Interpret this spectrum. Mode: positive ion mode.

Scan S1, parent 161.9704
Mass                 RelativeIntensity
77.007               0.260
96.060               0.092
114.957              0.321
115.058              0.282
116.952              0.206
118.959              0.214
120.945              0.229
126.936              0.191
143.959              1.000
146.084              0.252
Reads as inorganic or metal-containing ion. (p = 0.65). Eluted at 13.8 min.

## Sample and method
Mass spectrometer: maXis 4G
Run type: blank
Title: Nobel twin study blood plasma
